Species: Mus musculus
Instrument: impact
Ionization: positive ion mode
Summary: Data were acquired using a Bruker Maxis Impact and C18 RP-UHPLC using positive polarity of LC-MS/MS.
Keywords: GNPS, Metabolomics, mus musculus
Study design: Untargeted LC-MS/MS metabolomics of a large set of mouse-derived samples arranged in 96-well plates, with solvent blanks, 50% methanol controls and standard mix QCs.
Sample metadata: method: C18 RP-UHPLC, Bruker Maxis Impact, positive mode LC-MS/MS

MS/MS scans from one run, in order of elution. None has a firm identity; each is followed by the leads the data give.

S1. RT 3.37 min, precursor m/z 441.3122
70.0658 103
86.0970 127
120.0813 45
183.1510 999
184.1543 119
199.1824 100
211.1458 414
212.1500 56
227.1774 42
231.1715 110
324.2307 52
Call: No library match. Formula: undetermined. Low-mass fragments fit 86.0970 C5H12N+, 70.0658 C4H8N+.

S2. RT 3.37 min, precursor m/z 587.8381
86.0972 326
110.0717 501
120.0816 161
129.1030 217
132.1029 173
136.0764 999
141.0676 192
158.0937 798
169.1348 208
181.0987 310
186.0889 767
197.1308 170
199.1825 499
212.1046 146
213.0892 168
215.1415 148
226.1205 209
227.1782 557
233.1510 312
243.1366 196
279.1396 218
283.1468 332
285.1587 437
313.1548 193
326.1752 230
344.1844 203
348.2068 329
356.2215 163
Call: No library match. Formula: undetermined. Low-mass fragments fit 136.0764 C8H10NO+, 120.0816 C8H10N+, 86.0972 C5H12N+.

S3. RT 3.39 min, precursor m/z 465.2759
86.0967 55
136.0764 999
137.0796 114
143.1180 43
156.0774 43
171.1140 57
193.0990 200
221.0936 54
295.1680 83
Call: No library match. Formula: undetermined. Low-mass fragments fit 136.0764 C8H10NO+, 86.0967 C5H12N+.

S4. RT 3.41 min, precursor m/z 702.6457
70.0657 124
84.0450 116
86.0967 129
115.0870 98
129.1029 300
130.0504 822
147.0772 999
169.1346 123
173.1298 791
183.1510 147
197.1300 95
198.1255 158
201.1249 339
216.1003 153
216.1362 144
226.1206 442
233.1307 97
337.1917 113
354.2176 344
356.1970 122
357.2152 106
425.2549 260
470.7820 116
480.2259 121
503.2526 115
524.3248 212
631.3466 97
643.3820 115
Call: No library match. Formula: undetermined. Low-mass fragments fit 115.0870 C5H11N2O+, 86.0967 C5H12N+, 84.0450 C4H6NO+, 70.0657 C4H8N+.

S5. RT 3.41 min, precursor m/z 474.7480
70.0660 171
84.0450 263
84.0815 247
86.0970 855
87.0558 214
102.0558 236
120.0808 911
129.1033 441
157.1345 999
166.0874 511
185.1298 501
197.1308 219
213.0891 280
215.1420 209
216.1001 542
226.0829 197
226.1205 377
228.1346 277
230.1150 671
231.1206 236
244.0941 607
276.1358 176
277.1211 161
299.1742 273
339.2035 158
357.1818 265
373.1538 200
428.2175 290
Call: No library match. Formula: undetermined. Low-mass fragments fit 120.0808 C8H10N+, 102.0558 C4H8NO2+, 87.0558 C3H7N2O+, 86.0970 C5H12N+, 84.0815 C5H10N+, 84.0450 C4H6NO+, 70.0660 C4H8N+.

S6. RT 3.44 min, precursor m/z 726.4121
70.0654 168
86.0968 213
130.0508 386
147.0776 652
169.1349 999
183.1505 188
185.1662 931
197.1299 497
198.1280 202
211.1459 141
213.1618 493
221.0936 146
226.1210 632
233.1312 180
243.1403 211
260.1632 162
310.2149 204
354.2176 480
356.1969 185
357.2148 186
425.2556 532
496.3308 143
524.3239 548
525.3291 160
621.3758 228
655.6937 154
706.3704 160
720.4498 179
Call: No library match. Formula: undetermined. Low-mass fragments fit 86.0968 C5H12N+, 70.0654 C4H8N+.

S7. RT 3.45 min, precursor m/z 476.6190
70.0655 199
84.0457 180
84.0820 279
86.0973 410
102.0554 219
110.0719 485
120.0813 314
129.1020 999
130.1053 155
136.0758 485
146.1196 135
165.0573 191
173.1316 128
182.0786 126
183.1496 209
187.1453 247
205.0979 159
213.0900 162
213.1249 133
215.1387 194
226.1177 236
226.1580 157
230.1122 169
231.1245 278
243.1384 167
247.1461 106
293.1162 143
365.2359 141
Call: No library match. Formula: undetermined. Low-mass fragments fit 120.0813 C8H10N+, 102.0554 C4H8NO2+, 86.0973 C5H12N+, 70.0655 C4H8N+.

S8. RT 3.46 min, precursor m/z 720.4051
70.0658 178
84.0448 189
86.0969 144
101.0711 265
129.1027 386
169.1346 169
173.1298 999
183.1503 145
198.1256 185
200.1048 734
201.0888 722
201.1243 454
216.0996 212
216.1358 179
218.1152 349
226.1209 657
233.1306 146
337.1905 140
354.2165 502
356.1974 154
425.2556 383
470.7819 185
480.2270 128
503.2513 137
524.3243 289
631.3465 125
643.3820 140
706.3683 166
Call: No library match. Formula: undetermined. Low-mass fragments fit 101.0711 C4H9N2O+, 86.0969 C5H12N+, 84.0448 C4H6NO+, 70.0658 C4H8N+.

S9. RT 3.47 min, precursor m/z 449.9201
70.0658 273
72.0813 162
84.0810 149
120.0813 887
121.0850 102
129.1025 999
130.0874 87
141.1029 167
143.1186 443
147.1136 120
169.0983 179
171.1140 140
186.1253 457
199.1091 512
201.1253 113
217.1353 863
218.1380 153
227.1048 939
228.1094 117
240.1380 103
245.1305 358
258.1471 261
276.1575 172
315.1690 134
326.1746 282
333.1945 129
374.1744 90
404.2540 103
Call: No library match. Formula: undetermined. Low-mass fragments fit 143.1186 C7H15N2O+, 141.1029 C7H13N2O+, 120.0813 C8H10N+, 84.0810 C5H10N+, 72.0813 C4H10N+, 70.0658 C4H8N+.

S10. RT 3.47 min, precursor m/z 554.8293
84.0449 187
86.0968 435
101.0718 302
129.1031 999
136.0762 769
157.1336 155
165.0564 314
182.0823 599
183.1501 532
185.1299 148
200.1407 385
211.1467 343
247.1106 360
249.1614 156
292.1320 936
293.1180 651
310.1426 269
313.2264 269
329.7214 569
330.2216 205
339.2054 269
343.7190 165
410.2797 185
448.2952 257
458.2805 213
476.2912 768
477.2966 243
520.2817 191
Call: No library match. Formula: undetermined. Low-mass fragments fit 136.0762 C8H10NO+, 101.0718 C4H9N2O+, 86.0968 C5H12N+, 84.0449 C4H6NO+.

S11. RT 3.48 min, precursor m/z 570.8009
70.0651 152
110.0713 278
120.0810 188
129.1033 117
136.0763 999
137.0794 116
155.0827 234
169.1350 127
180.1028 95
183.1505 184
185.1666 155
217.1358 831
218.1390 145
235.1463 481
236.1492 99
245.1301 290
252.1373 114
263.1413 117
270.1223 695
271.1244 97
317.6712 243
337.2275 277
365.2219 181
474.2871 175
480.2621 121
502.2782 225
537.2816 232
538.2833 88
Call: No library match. Formula: undetermined. Low-mass fragments fit 136.0763 C8H10NO+, 120.0810 C8H10N+, 70.0651 C4H8N+.

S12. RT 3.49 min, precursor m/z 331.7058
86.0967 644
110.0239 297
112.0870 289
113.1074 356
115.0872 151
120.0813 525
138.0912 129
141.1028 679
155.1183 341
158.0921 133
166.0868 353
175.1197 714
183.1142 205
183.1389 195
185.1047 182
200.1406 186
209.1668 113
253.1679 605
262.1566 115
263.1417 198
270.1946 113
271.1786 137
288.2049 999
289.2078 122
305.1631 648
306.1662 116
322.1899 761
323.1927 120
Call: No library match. Formula: undetermined. Low-mass fragments fit 120.0813 C8H10N+, 115.0872 C5H11N2O+, 113.1074 C6H13N2+, 110.0239 C5H4NO2+, 86.0967 C5H12N+.

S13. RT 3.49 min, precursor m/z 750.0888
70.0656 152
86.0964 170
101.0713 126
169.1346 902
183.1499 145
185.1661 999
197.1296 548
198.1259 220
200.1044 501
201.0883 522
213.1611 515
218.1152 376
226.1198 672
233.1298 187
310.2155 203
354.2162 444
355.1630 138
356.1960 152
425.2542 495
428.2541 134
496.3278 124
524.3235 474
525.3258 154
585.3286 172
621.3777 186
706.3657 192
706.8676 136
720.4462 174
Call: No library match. Formula: undetermined. Low-mass fragments fit 101.0713 C4H9N2O+, 86.0964 C5H12N+, 70.0656 C4H8N+.

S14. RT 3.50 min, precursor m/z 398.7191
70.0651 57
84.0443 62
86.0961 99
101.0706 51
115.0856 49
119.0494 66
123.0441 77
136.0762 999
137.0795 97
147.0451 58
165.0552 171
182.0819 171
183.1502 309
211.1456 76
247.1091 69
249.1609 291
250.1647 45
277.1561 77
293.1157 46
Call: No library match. Formula: undetermined. Low-mass fragments fit 136.0762 C8H10NO+, 101.0706 C4H9N2O+, 86.0961 C5H12N+, 84.0443 C4H6NO+, 70.0651 C4H8N+.

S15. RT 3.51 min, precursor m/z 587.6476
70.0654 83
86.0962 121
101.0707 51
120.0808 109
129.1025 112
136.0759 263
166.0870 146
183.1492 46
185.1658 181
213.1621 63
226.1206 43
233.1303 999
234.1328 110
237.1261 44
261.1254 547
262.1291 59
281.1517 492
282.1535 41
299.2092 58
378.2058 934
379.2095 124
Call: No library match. Formula: undetermined. Low-mass fragments fit 120.0808 C8H10N+, 101.0707 C4H9N2O+, 86.0962 C5H12N+, 70.0654 C4H8N+.

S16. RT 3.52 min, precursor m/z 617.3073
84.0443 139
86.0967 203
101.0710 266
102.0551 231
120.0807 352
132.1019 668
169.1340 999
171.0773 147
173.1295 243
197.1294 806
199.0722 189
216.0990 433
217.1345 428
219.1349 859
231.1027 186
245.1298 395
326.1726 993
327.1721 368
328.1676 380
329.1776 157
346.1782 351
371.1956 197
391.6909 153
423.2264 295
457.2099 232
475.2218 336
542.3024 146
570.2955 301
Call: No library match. Ranked ion formulas (unconfirmed): C32H45N2O10+, score 0.33. Low-mass fragments fit 169.1340 C9H17N2O+, 120.0807 C8H10N+, 102.0551 C4H8NO2+, 101.0710 C4H9N2O+, 86.0967 C5H12N+, 84.0443 C4H6NO+.

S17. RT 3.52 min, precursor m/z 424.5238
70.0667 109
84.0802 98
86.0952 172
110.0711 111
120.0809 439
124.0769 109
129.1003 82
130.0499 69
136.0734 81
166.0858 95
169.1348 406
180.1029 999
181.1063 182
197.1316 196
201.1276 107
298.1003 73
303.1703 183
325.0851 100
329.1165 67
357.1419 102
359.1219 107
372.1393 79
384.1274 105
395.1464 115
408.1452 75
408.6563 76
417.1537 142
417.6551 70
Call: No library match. Formula: undetermined. Low-mass fragments fit 130.0499 C5H8NO3+, 120.0809 C8H10N+, 86.0952 C5H12N+, 84.0802 C5H10N+.

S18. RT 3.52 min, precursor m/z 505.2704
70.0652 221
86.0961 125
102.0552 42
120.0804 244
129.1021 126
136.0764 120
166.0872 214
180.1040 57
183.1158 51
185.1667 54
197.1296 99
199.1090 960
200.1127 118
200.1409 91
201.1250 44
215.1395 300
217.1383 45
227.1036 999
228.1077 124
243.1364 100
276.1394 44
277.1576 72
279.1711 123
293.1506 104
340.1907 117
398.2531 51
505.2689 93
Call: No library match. Formula: undetermined. Low-mass fragments fit 136.0764 C8H10NO+, 120.0804 C8H10N+, 86.0961 C5H12N+, 70.0652 C4H8N+.

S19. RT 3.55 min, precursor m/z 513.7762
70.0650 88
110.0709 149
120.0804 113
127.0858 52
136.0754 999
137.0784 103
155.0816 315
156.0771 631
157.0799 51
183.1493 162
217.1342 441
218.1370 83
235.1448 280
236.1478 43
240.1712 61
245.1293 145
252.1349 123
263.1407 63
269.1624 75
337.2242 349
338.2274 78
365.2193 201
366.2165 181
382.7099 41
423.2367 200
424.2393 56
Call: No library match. Formula: undetermined. Low-mass fragments fit 120.0804 C8H10N+, 70.0650 C4H8N+.
